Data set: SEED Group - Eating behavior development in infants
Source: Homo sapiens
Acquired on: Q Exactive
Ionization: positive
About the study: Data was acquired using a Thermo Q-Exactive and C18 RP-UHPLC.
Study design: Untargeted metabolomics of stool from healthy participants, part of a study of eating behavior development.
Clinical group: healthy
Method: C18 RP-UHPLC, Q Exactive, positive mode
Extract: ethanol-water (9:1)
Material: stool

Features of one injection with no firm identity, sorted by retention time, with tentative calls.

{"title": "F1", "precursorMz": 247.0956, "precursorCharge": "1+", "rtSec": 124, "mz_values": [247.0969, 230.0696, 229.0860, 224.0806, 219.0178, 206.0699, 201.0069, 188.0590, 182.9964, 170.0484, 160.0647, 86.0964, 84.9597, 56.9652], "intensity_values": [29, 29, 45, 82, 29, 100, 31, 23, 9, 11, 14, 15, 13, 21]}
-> Probably not a sample metabolite as such: calcium adduct ion, CaC8H19N2O4+. (p = 0.67)

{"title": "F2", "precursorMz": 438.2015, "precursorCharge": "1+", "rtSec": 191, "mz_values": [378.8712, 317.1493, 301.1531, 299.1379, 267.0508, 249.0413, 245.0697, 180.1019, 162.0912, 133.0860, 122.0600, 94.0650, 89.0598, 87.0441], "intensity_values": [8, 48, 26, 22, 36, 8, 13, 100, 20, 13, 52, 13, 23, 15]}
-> Best ion formula, uncertain: C24H28N3O5+. (p = 0.71)

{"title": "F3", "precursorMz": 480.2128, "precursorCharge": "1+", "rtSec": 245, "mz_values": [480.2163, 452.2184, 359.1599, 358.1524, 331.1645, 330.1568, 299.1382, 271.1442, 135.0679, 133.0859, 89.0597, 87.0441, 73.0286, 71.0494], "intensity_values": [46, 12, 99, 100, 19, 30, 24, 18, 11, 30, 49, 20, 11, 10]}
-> Ion C26H30N3O6+, likely [M+H]+ of C26H29N3O6; structure open. Likely class: Tetrapyrroles and derivatives. (p = 0.77)
